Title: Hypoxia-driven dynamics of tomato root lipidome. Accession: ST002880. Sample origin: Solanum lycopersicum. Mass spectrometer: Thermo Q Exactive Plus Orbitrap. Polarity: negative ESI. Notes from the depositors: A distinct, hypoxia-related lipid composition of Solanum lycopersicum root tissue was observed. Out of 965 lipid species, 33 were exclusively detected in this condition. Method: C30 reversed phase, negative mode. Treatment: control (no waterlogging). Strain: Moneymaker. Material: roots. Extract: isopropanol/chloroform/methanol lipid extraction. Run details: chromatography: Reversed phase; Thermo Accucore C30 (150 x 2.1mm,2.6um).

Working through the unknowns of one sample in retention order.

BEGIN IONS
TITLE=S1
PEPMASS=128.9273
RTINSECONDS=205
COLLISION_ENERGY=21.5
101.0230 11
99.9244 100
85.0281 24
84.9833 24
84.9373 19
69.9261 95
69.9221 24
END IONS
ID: Likely inorganic or metal-containing ion. (p = 0.80) The spectrum may be mixed.

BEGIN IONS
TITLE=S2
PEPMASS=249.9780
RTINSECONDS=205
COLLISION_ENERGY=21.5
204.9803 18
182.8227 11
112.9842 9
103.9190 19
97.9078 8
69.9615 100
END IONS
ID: Likely inorganic or metal-containing ion. (p = 0.65) The spectrum may be mixed.

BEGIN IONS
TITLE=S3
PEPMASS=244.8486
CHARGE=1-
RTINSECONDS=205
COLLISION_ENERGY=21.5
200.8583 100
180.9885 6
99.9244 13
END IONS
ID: Likely inorganic or metal-containing ion. This scan alone may not settle the call. (p = 0.78)

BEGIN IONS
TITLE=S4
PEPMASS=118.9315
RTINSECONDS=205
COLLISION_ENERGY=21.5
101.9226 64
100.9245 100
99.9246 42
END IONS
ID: Likely inorganic or metal-containing ion. (p = 0.80) The spectrum may be mixed.

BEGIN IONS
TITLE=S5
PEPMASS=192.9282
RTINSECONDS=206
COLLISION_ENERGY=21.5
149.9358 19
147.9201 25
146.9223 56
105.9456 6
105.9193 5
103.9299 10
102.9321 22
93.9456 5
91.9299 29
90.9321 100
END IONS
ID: Likely inorganic or metal-containing ion. (p = 0.80)

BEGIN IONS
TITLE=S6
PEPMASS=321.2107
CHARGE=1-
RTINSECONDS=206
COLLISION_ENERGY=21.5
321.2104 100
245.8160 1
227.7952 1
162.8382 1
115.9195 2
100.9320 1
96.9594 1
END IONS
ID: Tentative composition C16H33O4S-. This scan alone may not settle the call.

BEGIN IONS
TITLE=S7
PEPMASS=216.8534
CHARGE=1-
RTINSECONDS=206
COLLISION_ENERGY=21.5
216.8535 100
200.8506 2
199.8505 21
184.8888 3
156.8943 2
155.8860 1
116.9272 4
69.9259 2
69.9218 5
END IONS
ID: Likely inorganic or metal-containing ion. (p = 0.80)

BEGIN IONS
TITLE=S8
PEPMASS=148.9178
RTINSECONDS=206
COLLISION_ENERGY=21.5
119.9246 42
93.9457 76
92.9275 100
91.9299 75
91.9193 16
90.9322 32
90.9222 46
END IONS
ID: Likely inorganic or metal-containing ion. (p = 0.80)

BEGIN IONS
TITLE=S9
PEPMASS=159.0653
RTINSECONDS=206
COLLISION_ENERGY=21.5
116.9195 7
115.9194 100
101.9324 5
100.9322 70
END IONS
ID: Likely inorganic or metal-containing ion. (p = 0.80) The spectrum may be mixed.

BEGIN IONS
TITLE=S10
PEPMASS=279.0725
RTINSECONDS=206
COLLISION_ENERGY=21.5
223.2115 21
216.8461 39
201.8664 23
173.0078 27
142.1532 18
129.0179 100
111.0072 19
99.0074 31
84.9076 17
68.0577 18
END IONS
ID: Tentative composition C10H15O9-. This scan alone may not settle the call.

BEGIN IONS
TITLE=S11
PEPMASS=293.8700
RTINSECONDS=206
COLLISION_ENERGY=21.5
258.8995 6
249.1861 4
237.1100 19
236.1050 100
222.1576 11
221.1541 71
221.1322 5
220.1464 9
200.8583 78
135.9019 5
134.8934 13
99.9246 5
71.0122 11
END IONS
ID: Likely inorganic or metal-containing ion. (p = 0.80) The spectrum may be mixed.

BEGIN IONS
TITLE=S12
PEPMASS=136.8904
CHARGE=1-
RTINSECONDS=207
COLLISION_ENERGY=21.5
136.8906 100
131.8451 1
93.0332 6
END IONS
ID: Likely inorganic or metal-containing ion. This scan alone may not settle the call. (p = 0.78)

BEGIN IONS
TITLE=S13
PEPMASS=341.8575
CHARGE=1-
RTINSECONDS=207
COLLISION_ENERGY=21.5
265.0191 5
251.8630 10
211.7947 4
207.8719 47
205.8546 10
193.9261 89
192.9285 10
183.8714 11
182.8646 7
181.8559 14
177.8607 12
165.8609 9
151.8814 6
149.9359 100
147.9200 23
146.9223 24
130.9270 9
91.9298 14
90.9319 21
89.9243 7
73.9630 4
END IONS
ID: Likely inorganic or metal-containing ion. (p = 0.80)

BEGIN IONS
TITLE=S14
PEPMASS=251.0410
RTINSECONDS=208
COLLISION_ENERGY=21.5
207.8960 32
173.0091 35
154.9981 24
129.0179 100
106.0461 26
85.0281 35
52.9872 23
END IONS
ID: Tentative composition C8H11O9-.

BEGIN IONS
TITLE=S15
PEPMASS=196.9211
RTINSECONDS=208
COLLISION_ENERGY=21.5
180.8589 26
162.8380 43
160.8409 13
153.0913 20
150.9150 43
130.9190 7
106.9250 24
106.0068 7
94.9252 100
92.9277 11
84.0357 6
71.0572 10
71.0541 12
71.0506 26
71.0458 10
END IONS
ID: Likely inorganic or metal-containing ion. (p = 0.80)
